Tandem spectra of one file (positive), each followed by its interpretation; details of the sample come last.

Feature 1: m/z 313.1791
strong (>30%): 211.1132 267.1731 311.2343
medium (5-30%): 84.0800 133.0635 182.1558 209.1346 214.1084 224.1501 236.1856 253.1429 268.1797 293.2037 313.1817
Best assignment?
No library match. Formula: undetermined. Mass differences fit CH2O2 to 267.1731. Small ions: 84.0800 C5H10N+. Possible markers: 84.0800 (lysine or pipecolate immonium). Elutes at 242 s.

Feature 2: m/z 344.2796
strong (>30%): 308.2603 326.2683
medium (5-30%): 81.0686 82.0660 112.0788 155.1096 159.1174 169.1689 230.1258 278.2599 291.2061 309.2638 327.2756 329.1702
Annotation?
Composition C19H38NO4+; not identified further. Elutes at 243 s.

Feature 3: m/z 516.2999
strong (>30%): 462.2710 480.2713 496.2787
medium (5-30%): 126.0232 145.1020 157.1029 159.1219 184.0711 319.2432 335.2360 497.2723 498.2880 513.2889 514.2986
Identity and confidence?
Best ion formula, uncertain: C26H46NO7S+. Elutes at 243 s.

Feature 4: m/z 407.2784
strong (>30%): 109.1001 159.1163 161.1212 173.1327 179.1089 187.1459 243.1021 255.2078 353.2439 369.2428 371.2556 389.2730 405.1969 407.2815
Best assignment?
Best ion formula, uncertain: C24H39O5+. Much of the strong signal is not assigned to this ion. Elutes at 243 s.

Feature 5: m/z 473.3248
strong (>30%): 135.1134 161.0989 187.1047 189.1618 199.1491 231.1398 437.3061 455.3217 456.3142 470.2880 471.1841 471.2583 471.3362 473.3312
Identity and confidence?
Best ion formula, uncertain: C29H45O5+. Much of the strong signal is not assigned to this ion. Elutes at 243 s.

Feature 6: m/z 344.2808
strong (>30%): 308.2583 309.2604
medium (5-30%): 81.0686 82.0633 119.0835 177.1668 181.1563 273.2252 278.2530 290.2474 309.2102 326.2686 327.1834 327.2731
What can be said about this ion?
Best ion formula, uncertain: C19H38NO4+. Elutes at 244 s.

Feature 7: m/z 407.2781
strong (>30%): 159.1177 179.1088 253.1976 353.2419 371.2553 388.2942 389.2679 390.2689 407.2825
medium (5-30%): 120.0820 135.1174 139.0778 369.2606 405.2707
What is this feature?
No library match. Formula: undetermined. Mass differences fit H2O to 389.2679. Small ions: 159.1177 C12H15+, 135.1174 C10H15+. Elutes at 244 s.

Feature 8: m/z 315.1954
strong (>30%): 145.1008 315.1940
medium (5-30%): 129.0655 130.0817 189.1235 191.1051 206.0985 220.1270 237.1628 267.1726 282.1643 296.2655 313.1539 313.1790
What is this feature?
Composition C20H27O3+; not identified further. Elutes at 245 s.

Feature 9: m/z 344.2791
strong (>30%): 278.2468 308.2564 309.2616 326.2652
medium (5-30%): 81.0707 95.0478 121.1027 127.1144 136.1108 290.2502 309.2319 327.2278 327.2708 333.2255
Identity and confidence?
Composition C19H38NO4+; not identified further. Elutes at 246 s.

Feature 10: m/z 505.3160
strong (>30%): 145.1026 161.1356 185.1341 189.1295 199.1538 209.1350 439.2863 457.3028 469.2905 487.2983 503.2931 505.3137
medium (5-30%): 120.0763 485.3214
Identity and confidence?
Best ion formula, uncertain: C29H45O7+. Elutes at 246 s.

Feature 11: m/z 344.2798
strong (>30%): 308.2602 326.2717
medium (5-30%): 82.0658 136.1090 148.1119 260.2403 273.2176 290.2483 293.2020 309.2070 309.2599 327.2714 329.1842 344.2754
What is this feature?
Composition C19H38NO4+; not identified further. Elutes at 247 s.

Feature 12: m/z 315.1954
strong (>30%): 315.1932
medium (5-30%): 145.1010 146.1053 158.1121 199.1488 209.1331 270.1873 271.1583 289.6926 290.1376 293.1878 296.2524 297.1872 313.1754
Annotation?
Composition C20H27O3+; not identified further. Elutes at 248 s.

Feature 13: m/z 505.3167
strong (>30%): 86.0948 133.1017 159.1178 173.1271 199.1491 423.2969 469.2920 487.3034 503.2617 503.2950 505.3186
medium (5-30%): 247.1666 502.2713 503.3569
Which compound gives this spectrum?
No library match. Formula: undetermined. Small ions: 159.1178 C12H15+, 133.1017 C10H13+. Elutes at 249 s.

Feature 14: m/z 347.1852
strong (>30%): 201.0904 [C13H13O2+] 329.1748 [C20H25O4+ (loss of H2O)] 347.1849 [precursor]
medium (5-30%): 159.0820 185.0933 187.1143 213.0911 [C14H13O2+] 219.1074 227.1045 235.1713 283.1656 309.2583 330.1842 [C20H26O4+•] 345.2458
Identity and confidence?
C20H27O5+; most likely C20H26O5 as [M+H]+. No structure assigned. (p = 0.81). Elutes at 250 s.

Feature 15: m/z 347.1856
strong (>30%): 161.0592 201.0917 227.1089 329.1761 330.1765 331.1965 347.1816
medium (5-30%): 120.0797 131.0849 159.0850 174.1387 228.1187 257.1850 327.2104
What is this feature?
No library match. Formula: undetermined. Mass differences fit H2O to 329.1761. Small ions: 131.0849 C10H11+. Elutes at 251 s.

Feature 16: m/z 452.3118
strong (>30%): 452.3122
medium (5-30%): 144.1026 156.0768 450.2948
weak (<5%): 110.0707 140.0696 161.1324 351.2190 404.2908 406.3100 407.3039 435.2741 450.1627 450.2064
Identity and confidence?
Best ion formula, uncertain: C24H42N3O5+. This scan alone may not settle the call. Elutes at 256 s.

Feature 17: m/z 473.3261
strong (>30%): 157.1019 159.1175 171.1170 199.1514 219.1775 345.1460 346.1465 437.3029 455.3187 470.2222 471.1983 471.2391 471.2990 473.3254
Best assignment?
Best ion formula, uncertain: C29H45O5+. Much of the strong signal is not assigned to this ion. Elutes at 256 s.

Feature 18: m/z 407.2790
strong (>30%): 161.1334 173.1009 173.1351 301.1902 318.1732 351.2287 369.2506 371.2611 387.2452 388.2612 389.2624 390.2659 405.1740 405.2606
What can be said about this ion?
Best ion formula, uncertain: C24H39O5+. Much of the strong signal is not assigned to this ion. Elutes at 256 s.

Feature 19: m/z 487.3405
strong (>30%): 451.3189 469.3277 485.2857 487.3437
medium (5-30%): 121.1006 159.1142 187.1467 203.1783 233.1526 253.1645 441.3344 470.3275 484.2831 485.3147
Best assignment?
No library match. Formula: undetermined. Mass differences fit 2 H2O to 451.3189, CH2O2 to 441.3344. Small ions: 121.1006 C9H13+. Elutes at 257 s.

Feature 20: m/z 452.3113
strong (>30%): 452.3123 [precursor]
medium (5-30%): 110.0725 156.0783 406.3073 [C23H40N3O3+ (loss of CH2O2)] 450.2932
weak (<5%): 140.0703 [C7H10NO2+] 144.1004 145.0655 [C10H9O+] 183.1130 [C9H15N2O2+] 197.1207 [C14H15N+•] 217.1596 [C15H21O+] 287.0446 391.3003 408.3113
Annotation?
Best ion formula, uncertain: C24H42N3O5+. (p = 0.59). Elutes at 258 s.

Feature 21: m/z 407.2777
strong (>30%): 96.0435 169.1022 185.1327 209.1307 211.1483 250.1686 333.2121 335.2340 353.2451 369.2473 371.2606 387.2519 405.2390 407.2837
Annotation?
Composition C24H39O5+; not identified further. This scan alone may not settle the call. Much of the strong signal is not assigned to this ion. Elutes at 259 s.

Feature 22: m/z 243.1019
strong (>30%): 107.0492 [C7H7O+] 123.0434 [C7H7O2+] 133.0648 [C9H9O+] 243.1004 [precursor]
medium (5-30%): 97.0665 107.0333 149.0596 [C9H9O2+ (loss of C6H6O)] 150.9125 174.0699 210.1595 216.1346 219.0500 227.1318 231.1127
Identity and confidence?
C15H15O3+; most likely C15H14O3 as [M+H]+. No structure assigned. This scan alone may not settle the call. (p = 0.78). Elutes at 260 s.
Possible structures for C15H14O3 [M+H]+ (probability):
Equol, Oc1ccc(C2COc3cc(O)ccc3C2)cc1, p=0.24
3-(3-hydroxyphenyl)-3,4-dihydro-2H-1-benzopyran-7-ol, Oc1cccc(C2COc3cc(O)ccc3C2)c1, p=0.13
4-(4-hydroxyphenyl)-3,4-dihydro-2H-chromen-7-ol, Oc1ccc(C2CCOc3cc(O)ccc32)cc1, p=0.04
none of these, p=0.59

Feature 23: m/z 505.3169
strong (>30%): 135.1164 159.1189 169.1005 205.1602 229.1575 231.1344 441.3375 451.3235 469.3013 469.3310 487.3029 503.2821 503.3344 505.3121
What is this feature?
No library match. Formula: undetermined. Small ions: 169.1005 C13H13+, 135.1164 C10H15+. Elutes at 261 s.

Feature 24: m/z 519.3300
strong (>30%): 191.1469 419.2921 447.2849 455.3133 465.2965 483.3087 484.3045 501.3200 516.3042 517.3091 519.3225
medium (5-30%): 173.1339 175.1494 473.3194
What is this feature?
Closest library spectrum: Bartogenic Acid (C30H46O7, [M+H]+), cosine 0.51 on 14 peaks; too weak to name it. Formula: undetermined. Mass differences fit H2O to 501.3200, 2 H2O to 483.3087, 3 H2O to 465.2965, CH2O2 + H2O to 455.3133. Elutes at 261 s.

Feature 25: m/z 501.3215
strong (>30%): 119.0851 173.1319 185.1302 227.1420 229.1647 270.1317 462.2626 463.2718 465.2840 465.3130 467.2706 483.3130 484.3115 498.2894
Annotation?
Best ion formula, uncertain: C30H45O6+. Much of the strong signal is not assigned to this ion. Elutes at 263 s.

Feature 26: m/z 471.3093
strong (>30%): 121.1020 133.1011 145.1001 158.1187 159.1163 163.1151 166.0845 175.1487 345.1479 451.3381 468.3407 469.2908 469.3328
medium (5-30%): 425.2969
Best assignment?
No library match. Formula: undetermined. Small ions: 159.1163 C12H15+, 133.1011 C10H13+, 121.1020 C9H13+. Elutes at 265 s.

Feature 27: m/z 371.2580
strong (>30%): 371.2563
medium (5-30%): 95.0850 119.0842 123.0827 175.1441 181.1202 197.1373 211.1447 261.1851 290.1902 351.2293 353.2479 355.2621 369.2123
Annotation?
Composition C24H35O3+; not identified further. Elutes at 266 s.

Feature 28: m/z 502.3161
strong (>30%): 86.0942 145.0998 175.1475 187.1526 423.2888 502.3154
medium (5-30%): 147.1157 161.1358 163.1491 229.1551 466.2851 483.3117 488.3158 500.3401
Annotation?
Best ion formula, uncertain: C29H44NO6+. Elutes at 266 s.

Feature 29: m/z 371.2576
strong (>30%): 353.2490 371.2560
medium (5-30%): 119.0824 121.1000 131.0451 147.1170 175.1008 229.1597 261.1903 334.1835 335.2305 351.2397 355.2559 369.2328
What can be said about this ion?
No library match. Formula: undetermined. Small ions: 147.1170 C11H15+. Elutes at 267 s.

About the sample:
Sample origin: Mus musculus
Instrument: maXis
Preparation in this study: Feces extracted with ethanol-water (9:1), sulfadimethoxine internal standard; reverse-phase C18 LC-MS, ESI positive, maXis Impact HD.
Run details: strain: FVB; treatment: normal chow diet; extract: ethanol-water (9:1); material: feces; antibiotics: none; time: 2-3 months; method: reverse phase C18, ESI positive, maXis Impact HD
Dataset: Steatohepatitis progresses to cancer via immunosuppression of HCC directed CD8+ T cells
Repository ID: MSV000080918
